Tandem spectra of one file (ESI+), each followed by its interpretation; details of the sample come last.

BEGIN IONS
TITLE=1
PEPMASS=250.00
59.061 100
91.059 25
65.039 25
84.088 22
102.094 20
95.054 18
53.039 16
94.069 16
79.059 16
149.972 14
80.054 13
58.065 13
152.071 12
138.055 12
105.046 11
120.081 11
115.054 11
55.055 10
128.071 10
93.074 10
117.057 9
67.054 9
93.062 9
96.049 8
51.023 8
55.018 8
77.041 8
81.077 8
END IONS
Reads as inorganic or metal-containing ion. A better scan would help confirm this. Confidence 0.78. RT 6.8 min.

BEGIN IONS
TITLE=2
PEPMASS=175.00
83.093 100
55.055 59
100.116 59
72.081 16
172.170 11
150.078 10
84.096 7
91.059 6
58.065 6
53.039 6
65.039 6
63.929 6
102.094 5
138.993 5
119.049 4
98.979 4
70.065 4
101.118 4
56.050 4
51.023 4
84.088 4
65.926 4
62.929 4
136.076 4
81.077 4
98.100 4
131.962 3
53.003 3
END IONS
Reads as inorganic or metal-containing ion. A better scan would help confirm this. Confidence 0.78. RT 6.8 min.

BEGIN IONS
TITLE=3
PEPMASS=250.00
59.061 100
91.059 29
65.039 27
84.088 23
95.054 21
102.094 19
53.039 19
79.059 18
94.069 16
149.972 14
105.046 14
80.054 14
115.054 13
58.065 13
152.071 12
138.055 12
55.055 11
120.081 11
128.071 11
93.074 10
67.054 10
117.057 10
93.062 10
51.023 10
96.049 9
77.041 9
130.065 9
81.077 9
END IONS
Reads as inorganic or metal-containing ion. A better scan would help confirm this. Confidence 0.78. RT 6.8 min.

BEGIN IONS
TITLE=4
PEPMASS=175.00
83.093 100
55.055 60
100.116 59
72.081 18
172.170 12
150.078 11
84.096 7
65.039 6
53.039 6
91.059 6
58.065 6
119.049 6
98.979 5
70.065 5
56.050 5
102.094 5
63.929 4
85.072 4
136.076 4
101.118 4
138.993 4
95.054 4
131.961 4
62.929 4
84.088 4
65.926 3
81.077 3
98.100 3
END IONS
Reads as inorganic or metal-containing ion. A better scan would help confirm this. Confidence 0.78. RT 6.8 min.

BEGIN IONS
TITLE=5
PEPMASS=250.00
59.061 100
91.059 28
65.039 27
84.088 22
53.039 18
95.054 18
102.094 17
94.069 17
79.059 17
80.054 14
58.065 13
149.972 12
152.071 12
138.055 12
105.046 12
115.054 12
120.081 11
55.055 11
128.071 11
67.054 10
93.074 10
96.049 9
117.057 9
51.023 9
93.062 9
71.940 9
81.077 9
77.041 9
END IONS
Reads as inorganic or metal-containing ion. A better scan would help confirm this. Confidence 0.78. RT 6.8 min.

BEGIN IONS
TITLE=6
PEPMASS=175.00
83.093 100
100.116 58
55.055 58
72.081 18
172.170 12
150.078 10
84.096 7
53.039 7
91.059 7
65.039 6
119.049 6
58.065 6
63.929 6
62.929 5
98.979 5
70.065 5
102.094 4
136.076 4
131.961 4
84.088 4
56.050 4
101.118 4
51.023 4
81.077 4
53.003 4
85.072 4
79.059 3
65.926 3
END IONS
Reads as inorganic or metal-containing ion. A better scan would help confirm this. Confidence 0.78. RT 6.8 min.

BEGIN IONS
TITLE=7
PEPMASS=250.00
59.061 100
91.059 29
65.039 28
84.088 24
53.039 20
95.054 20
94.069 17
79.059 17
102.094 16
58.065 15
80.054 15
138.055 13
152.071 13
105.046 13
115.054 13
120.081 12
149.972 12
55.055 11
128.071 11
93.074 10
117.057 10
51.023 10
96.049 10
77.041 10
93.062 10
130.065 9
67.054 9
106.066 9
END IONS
Reads as inorganic or metal-containing ion. A better scan would help confirm this. Confidence 0.78. RT 6.8 min.

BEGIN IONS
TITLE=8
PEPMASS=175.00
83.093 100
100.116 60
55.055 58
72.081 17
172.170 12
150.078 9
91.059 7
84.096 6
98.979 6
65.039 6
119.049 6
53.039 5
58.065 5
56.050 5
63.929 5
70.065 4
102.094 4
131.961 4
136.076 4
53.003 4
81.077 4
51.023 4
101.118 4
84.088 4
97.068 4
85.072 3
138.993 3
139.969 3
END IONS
Reads as inorganic or metal-containing ion. A better scan would help confirm this. Confidence 0.78. RT 6.8 min.

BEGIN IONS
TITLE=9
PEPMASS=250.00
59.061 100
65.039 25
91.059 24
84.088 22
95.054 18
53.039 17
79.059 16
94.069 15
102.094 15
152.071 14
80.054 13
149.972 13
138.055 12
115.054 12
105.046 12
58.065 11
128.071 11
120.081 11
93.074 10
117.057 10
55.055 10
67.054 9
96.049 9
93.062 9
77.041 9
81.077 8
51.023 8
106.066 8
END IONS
Reads as inorganic or metal-containing ion. A better scan would help confirm this. Confidence 0.78. RT 6.8 min.

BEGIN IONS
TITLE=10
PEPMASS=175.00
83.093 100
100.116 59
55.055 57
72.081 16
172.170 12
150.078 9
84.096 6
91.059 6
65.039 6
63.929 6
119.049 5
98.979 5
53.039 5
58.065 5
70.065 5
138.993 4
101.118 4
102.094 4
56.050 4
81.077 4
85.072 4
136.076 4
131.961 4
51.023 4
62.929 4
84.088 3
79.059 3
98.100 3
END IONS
Reads as inorganic or metal-containing ion. A better scan would help confirm this. Confidence 0.78. RT 6.8 min.

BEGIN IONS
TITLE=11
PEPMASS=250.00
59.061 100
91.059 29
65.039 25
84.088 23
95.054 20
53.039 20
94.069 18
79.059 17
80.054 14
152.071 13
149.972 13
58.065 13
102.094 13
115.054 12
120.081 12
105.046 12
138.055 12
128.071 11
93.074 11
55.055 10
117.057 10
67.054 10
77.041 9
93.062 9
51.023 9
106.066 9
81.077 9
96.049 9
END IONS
Reads as inorganic or metal-containing ion. A better scan would help confirm this. Confidence 0.78. RT 6.8 min.

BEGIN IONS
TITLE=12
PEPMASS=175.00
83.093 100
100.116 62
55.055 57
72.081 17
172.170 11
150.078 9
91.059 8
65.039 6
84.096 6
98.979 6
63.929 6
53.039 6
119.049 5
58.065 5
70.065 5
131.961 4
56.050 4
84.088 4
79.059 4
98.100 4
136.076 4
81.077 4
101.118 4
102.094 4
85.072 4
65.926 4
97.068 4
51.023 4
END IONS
Reads as inorganic or metal-containing ion. A better scan would help confirm this. Confidence 0.78. RT 6.8 min.

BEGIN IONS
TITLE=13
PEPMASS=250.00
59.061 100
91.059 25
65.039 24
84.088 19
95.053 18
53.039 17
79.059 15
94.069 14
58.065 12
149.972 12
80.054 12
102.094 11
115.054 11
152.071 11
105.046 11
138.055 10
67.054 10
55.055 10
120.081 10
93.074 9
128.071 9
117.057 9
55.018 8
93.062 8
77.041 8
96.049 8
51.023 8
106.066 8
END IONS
Reads as inorganic or metal-containing ion. A better scan would help confirm this. Confidence 0.78. RT 6.8 min.

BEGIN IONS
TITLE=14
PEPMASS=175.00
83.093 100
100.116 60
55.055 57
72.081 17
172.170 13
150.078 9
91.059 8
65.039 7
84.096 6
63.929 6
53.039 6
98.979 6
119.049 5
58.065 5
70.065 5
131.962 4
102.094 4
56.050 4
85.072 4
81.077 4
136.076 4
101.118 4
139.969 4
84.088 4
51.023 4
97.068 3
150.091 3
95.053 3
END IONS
Reads as inorganic or metal-containing ion. A better scan would help confirm this. Confidence 0.78. RT 6.9 min.

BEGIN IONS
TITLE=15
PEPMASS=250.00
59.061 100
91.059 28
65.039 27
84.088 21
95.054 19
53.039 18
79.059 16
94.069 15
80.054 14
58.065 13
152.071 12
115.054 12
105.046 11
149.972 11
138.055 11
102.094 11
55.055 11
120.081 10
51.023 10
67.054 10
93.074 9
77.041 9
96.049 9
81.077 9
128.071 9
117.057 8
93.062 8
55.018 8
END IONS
Reads as inorganic or metal-containing ion. A better scan would help confirm this. Confidence 0.78. RT 6.9 min.

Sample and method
Study organism: Air samples (PM2.5)
Instrument: Q Exactive HF-X
Study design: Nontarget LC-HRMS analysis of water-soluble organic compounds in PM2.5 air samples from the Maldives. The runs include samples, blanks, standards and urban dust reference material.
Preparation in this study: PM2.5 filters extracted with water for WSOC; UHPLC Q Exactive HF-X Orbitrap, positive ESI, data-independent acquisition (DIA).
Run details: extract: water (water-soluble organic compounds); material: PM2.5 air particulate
Data set: MCOH LC-Orbitrap HRMS ESI+ WSOC Dataset
